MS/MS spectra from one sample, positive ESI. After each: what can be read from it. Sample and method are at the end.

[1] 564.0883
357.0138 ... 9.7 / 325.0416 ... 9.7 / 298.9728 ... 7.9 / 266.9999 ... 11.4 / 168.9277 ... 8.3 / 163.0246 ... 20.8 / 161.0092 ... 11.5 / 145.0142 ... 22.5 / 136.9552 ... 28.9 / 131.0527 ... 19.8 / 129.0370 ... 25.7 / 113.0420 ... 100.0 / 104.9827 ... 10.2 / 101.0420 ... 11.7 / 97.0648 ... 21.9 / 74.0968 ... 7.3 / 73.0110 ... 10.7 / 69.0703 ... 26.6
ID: By mass alone: 97.0648 C6H9O+, 74.0968 C4H12N+, 69.0703 C5H9+. RT = 11.0 min

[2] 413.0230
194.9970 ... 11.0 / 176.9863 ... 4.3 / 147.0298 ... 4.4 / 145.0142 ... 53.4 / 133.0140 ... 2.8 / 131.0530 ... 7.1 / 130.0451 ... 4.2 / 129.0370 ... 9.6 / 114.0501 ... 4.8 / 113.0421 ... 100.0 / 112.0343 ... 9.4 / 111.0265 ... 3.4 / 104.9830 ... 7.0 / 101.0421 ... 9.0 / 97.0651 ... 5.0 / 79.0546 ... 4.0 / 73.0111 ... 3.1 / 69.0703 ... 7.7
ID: By mass alone: 69.0703 C5H9+. Candidate ion formulas, none certain: C14H13N4O7S2+ (100% of fragment height). RT = 11.0 min

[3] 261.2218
261.2216 ... 100.0 <C18H29O+ (precursor)> / 243.2112 ... 54.8 <C18H27+ loss of H2O> / 173.1325 ... 18.5 <C13H17+ loss of C5H12O> / 163.1480 ... 19.5 <C12H19+ loss of C6H10O> / 161.1334 ... 19.7 <C12H17+> / 149.1332 ... 20.8 <C11H17+> / 145.1015 ... 18.8 <C11H13+> / 135.1167 ... 22.7 <C10H15+> / 133.1013 ... 15.0 <C10H13+> / 131.0859 ... 21.2 <C10H11+> / 121.1014 ... 31.8 <C9H13+> / 107.0857 ... 36.0 <C8H11+> / 104.9832 ... 15.1 / 95.0856 ... 21.3 <C7H11+> / 93.0700 ... 43.4 <C7H9+> / 81.0700 ... 29.2 <C6H9+> / 79.0547 ... 24.8 <C6H7+> / 71.0860 ... 14.7 <C5H11+>
ID: A weak lead: FA 18:3, C18H30O2, [M+H-H2O]+. Estimated probability 0.53. RT = 11.0 min

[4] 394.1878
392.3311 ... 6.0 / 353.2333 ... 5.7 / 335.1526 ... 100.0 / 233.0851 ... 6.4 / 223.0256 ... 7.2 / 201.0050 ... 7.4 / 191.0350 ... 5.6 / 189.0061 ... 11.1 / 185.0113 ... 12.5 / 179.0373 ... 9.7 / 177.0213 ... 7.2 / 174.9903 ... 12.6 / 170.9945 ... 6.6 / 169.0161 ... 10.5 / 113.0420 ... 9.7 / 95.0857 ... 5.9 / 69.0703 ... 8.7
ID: By mass alone: 95.0857 C7H11+, 69.0703 C5H9+. RT = 11.0 min

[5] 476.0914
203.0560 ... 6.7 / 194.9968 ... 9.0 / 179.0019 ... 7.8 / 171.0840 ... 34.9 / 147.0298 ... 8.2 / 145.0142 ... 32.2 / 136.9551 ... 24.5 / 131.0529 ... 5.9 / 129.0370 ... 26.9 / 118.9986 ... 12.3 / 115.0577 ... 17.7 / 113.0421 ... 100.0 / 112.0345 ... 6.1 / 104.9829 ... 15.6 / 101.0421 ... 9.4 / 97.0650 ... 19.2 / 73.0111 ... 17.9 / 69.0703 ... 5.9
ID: By mass alone: 97.0650 C6H9O+, 69.0703 C5H9+. RT = 11.1 min

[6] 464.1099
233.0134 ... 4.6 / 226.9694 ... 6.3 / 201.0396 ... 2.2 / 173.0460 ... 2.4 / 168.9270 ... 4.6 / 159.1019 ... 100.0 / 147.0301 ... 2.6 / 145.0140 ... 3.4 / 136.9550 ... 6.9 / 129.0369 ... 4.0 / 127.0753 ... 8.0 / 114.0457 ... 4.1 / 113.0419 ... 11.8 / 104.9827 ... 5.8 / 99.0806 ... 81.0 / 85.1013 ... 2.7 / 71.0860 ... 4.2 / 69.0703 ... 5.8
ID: By mass alone: 159.1019 C8H15O3+, 127.0753 C7H11O2+, 99.0806 C6H11O+, 69.0703 C5H9+. RT = 11.1 min

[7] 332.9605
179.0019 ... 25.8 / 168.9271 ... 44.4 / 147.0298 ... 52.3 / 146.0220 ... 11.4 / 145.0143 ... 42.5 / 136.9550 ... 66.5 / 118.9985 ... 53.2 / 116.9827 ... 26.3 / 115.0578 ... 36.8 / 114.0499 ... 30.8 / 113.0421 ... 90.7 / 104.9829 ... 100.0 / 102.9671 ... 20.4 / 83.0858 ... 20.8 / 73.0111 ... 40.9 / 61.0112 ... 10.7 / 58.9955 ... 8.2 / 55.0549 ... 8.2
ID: By mass alone: 83.0858 C6H11+, 55.0549 C4H7+. RT = 11.2 min

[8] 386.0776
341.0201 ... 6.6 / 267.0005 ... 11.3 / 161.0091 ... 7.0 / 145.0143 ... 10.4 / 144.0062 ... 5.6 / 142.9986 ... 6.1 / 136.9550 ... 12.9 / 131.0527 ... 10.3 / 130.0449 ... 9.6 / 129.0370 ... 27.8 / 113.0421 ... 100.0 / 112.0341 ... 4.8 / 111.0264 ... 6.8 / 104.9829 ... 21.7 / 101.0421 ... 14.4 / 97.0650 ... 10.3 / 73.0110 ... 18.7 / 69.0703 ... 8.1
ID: By mass alone: 97.0650 C6H9O+, 69.0703 C5H9+. RT = 11.2 min

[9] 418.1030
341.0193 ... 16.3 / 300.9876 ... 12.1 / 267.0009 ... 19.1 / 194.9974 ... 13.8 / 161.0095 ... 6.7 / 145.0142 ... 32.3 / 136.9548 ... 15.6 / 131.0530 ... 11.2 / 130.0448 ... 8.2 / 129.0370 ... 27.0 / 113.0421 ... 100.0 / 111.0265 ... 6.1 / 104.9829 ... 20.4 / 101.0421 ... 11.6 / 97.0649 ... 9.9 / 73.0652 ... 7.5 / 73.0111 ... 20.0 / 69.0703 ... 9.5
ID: By mass alone: 97.0649 C6H9O+, 73.0652 C4H9O+, 69.0703 C5H9+. RT = 11.2 min

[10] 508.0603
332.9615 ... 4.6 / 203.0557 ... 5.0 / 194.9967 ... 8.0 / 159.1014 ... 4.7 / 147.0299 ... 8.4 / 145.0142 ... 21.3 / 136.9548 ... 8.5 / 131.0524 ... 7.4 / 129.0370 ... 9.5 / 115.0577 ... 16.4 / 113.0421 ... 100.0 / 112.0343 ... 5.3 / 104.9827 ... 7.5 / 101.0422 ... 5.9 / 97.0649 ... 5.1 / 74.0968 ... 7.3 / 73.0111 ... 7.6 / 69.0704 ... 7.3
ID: By mass alone: 97.0649 C6H9O+, 74.0968 C4H12N+, 69.0704 C5H9+. RT = 11.3 min

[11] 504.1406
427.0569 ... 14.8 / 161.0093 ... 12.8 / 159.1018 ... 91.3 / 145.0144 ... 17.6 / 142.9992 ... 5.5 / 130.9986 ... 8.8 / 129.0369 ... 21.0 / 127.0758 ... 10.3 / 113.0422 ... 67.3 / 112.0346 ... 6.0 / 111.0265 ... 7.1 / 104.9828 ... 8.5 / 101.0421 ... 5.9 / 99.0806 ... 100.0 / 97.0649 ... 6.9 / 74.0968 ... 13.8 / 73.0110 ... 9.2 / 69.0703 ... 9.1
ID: By mass alone: 159.1018 C8H15O3+, 127.0758 C7H11O2+, 99.0806 C6H11O+, 97.0649 C6H9O+, 74.0968 C4H12N+, 69.0703 C5H9+. RT = 11.3 min

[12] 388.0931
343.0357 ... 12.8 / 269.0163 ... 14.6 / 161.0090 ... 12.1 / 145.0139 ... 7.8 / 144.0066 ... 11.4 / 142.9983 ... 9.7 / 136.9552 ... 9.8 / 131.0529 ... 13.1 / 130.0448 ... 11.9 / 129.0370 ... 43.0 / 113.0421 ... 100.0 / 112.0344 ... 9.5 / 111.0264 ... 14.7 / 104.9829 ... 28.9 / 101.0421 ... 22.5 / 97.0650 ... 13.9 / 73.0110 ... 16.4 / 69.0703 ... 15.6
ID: Mass differences fit C2H7N to 343.0357. Candidate ion formulas, none certain: C16H17F3N3O3S+ (85% of fragment height). If right, neutral C16H16F3N3O3S, [M+H]+. If C16H17F3N3O3S+: fragments: 343.0357 C14H10F3N2O3S+, 269.0163 C11H4F3N2O3+, 161.0090 C3H7F2O3S+, 145.0139 C3H7F2O2S+, 144.0066 C6HF3N+, 142.9983 C3H5F2O2S+, 131.0529 C6H11OS+, 129.0370 C6H9OS+, 113.0421 C6H9S+, 111.0264 C6H7S+, 101.0421 C5H9S+, 97.0650 C6H9O+, 73.0110 C3H5S+, 69.0703 C5H9+. RT = 11.3 min

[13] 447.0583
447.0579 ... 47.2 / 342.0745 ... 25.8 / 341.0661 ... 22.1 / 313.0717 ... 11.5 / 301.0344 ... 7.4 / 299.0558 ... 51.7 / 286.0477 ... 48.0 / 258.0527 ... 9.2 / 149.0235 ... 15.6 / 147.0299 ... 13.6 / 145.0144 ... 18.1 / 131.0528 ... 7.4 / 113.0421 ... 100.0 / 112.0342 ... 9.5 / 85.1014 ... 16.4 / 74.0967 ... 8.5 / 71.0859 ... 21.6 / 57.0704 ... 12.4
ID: By mass alone: 85.1014 C6H13+, 74.0967 C4H12N+, 71.0859 C5H11+, 57.0704 C4H9+. Candidate ion formulas, none certain: C22H15N4O3S2+ (96% of fragment height). RT = 11.3 min

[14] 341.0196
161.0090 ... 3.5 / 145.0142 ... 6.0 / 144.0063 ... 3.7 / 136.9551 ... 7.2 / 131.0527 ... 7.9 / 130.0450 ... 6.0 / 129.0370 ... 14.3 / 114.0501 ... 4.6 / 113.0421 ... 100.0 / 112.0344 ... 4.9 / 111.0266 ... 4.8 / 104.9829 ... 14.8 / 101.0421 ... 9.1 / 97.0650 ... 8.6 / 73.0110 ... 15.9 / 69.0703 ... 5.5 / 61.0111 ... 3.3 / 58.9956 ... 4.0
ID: By mass alone: 97.0650 C6H9O+, 69.0703 C5H9+. Candidate ion formulas, none certain: C14H14ClN2O2S2+ (95% of fragment height). RT = 11.3 min

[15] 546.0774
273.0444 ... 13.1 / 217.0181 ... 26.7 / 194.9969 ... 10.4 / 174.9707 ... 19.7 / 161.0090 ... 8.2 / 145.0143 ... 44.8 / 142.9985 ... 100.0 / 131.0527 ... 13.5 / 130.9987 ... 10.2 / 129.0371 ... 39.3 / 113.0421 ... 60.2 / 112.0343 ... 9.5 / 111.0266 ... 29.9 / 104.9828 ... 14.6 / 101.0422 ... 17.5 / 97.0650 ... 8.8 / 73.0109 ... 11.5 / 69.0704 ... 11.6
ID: By mass alone: 97.0650 C6H9O+, 69.0704 C5H9+. RT = 11.3 min

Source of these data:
Mass spectrometer: Q Exactive
Method: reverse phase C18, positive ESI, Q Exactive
Extract: methanol-water 4:1
Material: Onions
Dataset: Burger ingredients common human diet
